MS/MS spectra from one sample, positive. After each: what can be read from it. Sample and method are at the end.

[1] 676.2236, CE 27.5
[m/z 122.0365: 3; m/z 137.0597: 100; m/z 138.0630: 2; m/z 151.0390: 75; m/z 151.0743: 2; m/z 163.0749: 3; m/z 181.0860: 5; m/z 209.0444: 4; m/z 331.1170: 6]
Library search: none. Tentative formulas, best first: C32H38NO15+ 0.76. If right, neutral C32H34O15, [M+NH4]+. If C32H38NO15+: fragment formulas: 331.1170 C18H19O6+, 181.0860 C10H13O3+, 151.0390 C8H7O3+, 137.0597 C8H9O2+.

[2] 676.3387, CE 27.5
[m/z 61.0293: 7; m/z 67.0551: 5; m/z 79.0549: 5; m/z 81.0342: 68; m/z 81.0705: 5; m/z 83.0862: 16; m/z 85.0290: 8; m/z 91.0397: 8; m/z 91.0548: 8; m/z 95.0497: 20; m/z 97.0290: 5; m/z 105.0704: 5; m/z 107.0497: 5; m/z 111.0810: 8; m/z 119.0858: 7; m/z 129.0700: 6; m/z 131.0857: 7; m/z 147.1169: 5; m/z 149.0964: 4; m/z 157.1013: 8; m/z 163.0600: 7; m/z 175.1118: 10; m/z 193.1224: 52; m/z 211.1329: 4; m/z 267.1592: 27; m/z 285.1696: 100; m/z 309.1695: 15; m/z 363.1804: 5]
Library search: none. No formula scored well. By mass alone: 163.0600 C6H11O5+, 157.1013 C12H13+, 147.1169 C11H15+, 131.0857 C10H11+, 129.0700 C10H9+, 119.0858 C9H11+, 111.0810 C7H11O+, 105.0704 C8H9+, 95.0497 C6H7O+, 91.0548 C7H7+.

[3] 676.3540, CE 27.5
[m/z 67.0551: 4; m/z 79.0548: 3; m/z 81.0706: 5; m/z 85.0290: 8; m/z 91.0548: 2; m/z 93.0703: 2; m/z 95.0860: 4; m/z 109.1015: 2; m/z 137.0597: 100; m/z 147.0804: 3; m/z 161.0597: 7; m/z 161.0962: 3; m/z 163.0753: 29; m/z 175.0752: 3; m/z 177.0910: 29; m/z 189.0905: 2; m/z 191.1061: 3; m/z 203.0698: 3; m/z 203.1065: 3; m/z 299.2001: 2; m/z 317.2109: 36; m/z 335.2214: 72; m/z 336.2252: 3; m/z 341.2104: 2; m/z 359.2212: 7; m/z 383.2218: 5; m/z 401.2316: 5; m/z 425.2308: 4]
Ion formula probably C32H54NO14+.
Peak formulas, by exact mass: 359.2212 = C22H31O4+; 335.2214 = C20H31O4+; 317.2109 = C20H29O3+; 177.0910 = C11H13O2+; 163.0753 = C10H11O2+; 161.0597 = C10H9O2+; 137.0597 = C8H9O2+; 85.0290 = C4H5O2+; 81.0706 = C6H9+

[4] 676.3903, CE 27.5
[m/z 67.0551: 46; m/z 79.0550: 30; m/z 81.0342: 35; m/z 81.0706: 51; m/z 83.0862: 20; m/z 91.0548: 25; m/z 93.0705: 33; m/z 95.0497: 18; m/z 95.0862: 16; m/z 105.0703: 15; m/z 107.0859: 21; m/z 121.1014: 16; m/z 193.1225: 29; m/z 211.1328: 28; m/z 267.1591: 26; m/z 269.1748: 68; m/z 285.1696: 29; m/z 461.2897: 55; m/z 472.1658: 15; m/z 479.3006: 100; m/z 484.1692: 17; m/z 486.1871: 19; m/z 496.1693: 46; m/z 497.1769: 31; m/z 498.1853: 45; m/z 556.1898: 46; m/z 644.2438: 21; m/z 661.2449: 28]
Likely formula C33H54O13 ([M+NH4]+, ion C33H58NO13+).
Peak formulas, by exact mass: 479.3006 = C27H43O7+ (C6H15NO6 lost); 285.1696 = C15H25O5+; 269.1748 = C15H25O4+; 267.1591 = C15H23O4+; 211.1328 = C12H19O3+; 193.1225 = C12H17O2+; 121.1014 = C9H13+; 107.0859 = C8H11+; 105.0703 = C8H9+; 95.0862 = C7H11+; 95.0497 = C6H7O+; 93.0705 = C7H9+; 91.0548 = C7H7+; 83.0862 = C6H11+; 81.0706 = C6H9+; 81.0342 = C5H5O+; 79.0550 = C6H7+; 67.0551 = C5H7+

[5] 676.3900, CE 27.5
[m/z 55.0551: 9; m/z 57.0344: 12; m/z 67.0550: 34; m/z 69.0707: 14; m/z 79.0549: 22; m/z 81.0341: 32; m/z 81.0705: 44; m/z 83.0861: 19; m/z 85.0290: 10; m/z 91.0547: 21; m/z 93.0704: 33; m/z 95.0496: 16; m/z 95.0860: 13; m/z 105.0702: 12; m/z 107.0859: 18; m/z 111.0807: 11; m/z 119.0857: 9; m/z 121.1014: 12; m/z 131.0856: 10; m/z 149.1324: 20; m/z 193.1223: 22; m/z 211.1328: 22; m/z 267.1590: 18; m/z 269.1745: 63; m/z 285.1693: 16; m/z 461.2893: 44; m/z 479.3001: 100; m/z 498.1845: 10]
Likely formula C33H54O13 ([M+NH4]+, ion C33H58NO13+).
Peak formulas, by exact mass: 479.3001 = C27H43O7+ (C6H15NO6 lost); 285.1693 = C15H25O5+; 269.1745 = C15H25O4+; 267.1590 = C15H23O4+; 211.1328 = C12H19O3+; 193.1223 = C12H17O2+; 149.1324 = C11H17+; 131.0856 = C10H11+; 121.1014 = C9H13+; 119.0857 = C9H11+; 111.0807 = C7H11O+; 107.0859 = C8H11+; 105.0702 = C8H9+; 95.0860 = C7H11+; 95.0496 = C6H7O+; 93.0704 = C7H9+; 91.0547 = C7H7+; 85.0290 = C4H5O2+; 83.0861 = C6H11+; 81.0705 = C6H9+; 81.0341 = C5H5O+; 79.0549 = C6H7+; 69.0707 = C5H9+; 67.0550 = C5H7+; 57.0344 = C3H5O+; 55.0551 = C4H7+

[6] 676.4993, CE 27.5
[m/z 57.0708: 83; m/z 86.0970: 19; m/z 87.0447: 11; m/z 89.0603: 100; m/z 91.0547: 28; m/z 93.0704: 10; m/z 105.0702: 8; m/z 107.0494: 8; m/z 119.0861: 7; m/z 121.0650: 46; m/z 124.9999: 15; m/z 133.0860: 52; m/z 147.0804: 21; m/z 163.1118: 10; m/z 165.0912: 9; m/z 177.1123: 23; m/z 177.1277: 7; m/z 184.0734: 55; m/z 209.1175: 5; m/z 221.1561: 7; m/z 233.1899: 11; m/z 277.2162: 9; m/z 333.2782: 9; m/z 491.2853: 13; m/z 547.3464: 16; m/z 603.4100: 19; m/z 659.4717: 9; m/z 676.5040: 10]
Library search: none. No formula scored well. By mass alone: 165.0912 C10H13O2+, 163.1118 C11H15O+, 133.0860 C6H13O3+, 121.0650 C8H9O+, 119.0861 C9H11+, 107.0494 C7H7O+, 105.0702 C8H9+, 93.0704 C7H9+, 91.0547 C7H7+, 86.0970 C5H12N+.

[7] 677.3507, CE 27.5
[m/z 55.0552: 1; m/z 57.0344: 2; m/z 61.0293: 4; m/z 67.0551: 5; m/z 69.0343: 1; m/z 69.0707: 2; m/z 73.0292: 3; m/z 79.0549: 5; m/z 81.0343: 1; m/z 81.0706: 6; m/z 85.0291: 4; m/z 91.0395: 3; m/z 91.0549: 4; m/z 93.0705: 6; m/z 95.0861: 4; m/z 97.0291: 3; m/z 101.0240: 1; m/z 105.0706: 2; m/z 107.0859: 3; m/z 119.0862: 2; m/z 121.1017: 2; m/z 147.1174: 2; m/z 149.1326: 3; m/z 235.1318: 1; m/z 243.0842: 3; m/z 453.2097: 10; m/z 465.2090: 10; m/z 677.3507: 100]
Ion formula probably C34H54NaO12+.
Peak formulas, by exact mass: 677.3507 = C34H54NaO12+ (precursor); 465.2090 = C22H34NaO9+; 453.2097 = C21H34NaO9+; 243.0842 = C9H16NaO6+; 149.1326 = C11H17+; 147.1174 = C11H15+; 121.1017 = C9H13+; 119.0862 = C9H11+; 107.0859 = C8H11+; 105.0706 = C8H9+; 101.0240 = C4H5O3+; 97.0291 = C5H5O2+; 95.0861 = C7H11+; 93.0705 = C7H9+; 91.0549 = C7H7+; 91.0395 = C3H7O3+; 85.0291 = C4H5O2+; 81.0706 = C6H9+; 81.0343 = C5H5O+; 79.0549 = C6H7+; 73.0292 = C3H5O2+; 69.0707 = C5H9+; 69.0343 = C4H5O+; 67.0551 = C5H7+; 61.0293 = C2H5O2+; 57.0344 = C3H5O+; 55.0552 = C4H7+

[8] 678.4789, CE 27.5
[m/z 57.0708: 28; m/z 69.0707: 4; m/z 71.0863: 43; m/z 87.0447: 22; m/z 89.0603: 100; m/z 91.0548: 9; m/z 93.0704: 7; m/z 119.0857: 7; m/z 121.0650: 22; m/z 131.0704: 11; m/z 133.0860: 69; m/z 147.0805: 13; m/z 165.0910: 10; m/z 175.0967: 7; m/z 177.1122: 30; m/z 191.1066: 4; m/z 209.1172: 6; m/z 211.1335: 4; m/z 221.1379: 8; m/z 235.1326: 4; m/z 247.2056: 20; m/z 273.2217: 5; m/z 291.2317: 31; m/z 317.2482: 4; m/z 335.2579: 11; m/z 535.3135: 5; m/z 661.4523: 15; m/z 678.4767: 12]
Tentatively CCCCCCCCCc1ccc(OCCOCCOCCOCCOCCOCCOCCOCCOCCOCCO)cc1 or a related isomer (C35H64O11, [M+NH4]+).
Peak formulas, by exact mass: 678.4767 = C35H68NO11+ (precursor); 661.4523 = C35H65O11+ (NH3 lost); 335.2579 = C21H35O3+; 291.2317 = C19H31O2+; 273.2217 = C19H29O+; 247.2056 = C17H27O+; 221.1379 = C10H21O5+; 211.1335 = C12H19O3+; 209.1172 = C12H17O3+; 191.1066 = C12H15O2+; 177.1122 = C8H17O4+; 175.0967 = C8H15O4+; 165.0910 = C10H13O2+; 147.0805 = C10H11O+; 133.0860 = C6H13O3+; 131.0704 = C6H11O3+; 121.0650 = C8H9O+; 119.0857 = C9H11+; 93.0704 = C7H9+; 91.0548 = C7H7+; 89.0603 = C4H9O2+; 87.0447 = C4H7O2+; 71.0863 = C5H11+; 69.0707 = C5H9+; 57.0708 = C4H9+
Structure candidates for C35H64O11 [M+NH4]+, most likely first: CCCCCCCCCc1ccc(OCCOCCOCCOCCOCCOCCOCCOCCOCCOCCO)cc1 17%; CCCCCCC(C)(C)c1ccc(OCCOCCOCCOCCOCCOCCOCCOCCOCCOCCO)cc1 14%; CC(C)CC(C)CC(C)c1ccc(OCCOCCOCCOCCOCCOCCOCCOCCOCCOCCO)cc1 6%; something else 63%

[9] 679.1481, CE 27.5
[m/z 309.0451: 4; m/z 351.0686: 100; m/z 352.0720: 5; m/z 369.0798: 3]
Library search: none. Tentative formulas, best first: C28H32NaO18+ 0.70; C23H36O21P+ 0.26. If right, neutral C28H32O18, [M+Na]+.

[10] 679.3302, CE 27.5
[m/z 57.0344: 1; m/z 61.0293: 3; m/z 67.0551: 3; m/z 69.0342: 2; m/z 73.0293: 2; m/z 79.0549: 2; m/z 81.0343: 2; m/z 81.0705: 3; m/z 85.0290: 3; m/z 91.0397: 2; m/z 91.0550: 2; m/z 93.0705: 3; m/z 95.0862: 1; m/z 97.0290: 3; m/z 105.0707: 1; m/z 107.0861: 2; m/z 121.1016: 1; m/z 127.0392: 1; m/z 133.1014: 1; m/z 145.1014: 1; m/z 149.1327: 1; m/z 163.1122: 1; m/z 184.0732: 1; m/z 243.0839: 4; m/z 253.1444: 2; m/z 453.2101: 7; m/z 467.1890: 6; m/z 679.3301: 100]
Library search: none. No formula scored well. By mass alone: 163.1122 C11H15O+, 149.1327 C11H17+, 145.1014 C11H13+, 133.1014 C10H13+, 127.0392 C6H7O3+, 121.1016 C9H13+, 107.0861 C8H11+, 97.0290 C5H5O2+.

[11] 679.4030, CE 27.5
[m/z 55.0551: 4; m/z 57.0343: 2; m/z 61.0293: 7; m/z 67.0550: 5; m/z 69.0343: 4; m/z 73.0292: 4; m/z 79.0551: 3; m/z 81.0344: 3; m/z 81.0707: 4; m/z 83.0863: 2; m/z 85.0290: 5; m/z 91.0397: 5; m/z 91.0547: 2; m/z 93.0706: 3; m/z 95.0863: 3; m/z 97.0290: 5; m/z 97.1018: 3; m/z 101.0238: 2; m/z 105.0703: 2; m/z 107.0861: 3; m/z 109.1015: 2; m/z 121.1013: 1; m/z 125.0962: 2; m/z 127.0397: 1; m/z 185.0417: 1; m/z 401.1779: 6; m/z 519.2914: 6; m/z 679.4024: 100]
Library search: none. No formula scored well. By mass alone: 125.0962 C8H13O+, 121.1013 C9H13+, 109.1015 C8H13+, 107.0861 C8H11+, 105.0703 C8H9+, 101.0238 C4H5O3+, 97.1018 C7H13+, 97.0290 C5H5O2+, 91.0547 C7H7+.

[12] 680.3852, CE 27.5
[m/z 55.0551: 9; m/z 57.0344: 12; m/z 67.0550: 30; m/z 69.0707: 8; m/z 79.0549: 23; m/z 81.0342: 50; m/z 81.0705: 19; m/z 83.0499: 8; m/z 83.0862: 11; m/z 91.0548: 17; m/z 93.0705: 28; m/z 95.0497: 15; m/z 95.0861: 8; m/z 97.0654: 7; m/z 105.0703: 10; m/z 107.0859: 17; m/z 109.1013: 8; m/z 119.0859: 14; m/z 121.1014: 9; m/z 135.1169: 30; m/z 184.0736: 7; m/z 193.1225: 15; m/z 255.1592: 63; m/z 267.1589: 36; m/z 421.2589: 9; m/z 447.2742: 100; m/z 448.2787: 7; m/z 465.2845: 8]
Ion formula probably C32H58NO14+.
Peak formulas, by exact mass: 267.1589 = C15H23O4+; 255.1592 = C14H23O4+; 193.1225 = C12H17O2+; 135.1169 = C10H15+; 121.1014 = C9H13+; 119.0859 = C9H11+; 109.1013 = C8H13+; 107.0859 = C8H11+; 105.0703 = C8H9+; 97.0654 = C6H9O+; 95.0861 = C7H11+; 95.0497 = C6H7O+; 93.0705 = C7H9+; 91.0548 = C7H7+; 83.0862 = C6H11+; 83.0499 = C5H7O+; 81.0705 = C6H9+; 81.0342 = C5H5O+; 79.0549 = C6H7+; 69.0707 = C5H9+; 67.0550 = C5H7+; 57.0344 = C3H5O+; 55.0551 = C4H7+

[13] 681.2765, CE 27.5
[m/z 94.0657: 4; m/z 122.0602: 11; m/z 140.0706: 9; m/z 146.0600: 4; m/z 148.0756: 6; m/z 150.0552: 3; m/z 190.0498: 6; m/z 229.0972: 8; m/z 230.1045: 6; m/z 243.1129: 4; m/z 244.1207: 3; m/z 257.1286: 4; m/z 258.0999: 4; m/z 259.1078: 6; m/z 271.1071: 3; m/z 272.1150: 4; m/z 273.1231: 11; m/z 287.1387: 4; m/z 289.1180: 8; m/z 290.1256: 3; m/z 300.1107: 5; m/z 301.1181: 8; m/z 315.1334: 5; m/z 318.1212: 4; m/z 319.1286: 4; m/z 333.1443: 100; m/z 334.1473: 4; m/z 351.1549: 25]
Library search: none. Tentative formulas, best first: C34H41N4O11+ 0.09. By mass alone: 140.0706 C7H10NO2+, 122.0602 C7H8NO+.

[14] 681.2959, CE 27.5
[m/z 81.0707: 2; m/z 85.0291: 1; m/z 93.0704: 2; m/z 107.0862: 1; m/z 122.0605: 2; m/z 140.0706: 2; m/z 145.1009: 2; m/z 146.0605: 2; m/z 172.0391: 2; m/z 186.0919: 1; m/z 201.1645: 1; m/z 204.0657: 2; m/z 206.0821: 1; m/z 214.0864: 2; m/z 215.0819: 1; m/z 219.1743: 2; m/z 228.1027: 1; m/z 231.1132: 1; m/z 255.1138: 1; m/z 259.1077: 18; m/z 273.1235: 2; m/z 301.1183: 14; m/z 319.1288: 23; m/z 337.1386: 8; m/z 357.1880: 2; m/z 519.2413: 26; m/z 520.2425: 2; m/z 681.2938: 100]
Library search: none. No formula scored well. By mass alone: 145.1009 C11H13+, 140.0706 C7H10NO2+, 122.0605 C7H8NO+, 93.0704 C7H9+.

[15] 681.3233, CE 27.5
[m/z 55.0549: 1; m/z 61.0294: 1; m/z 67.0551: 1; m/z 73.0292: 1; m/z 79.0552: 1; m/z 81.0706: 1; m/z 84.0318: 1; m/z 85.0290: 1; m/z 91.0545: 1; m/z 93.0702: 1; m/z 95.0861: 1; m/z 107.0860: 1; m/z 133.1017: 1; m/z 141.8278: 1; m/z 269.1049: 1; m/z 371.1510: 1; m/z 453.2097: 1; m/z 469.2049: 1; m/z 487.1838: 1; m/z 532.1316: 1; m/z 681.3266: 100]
Ion formula probably C36H50NaO11+.
Peak formulas, by exact mass: 681.3266 = C36H50NaO11+ (precursor); 469.2049 = C21H34NaO10+; 453.2097 = C21H34NaO9+; 133.1017 = C10H13+; 107.0860 = C8H11+; 95.0861 = C7H11+; 93.0702 = C7H9+; 91.0545 = C7H7+; 85.0290 = C4H5O2+; 81.0706 = C6H9+; 79.0552 = C6H7+; 73.0292 = C3H5O2+; 67.0551 = C5H7+; 61.0294 = C2H5O2+; 55.0549 = C4H7+

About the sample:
Study organism: Ardisia japonica
Mass spectrometer: Q Exactive
Project: Reference metabolome of Ardisia japonica, several tissues, redundant spectra removed
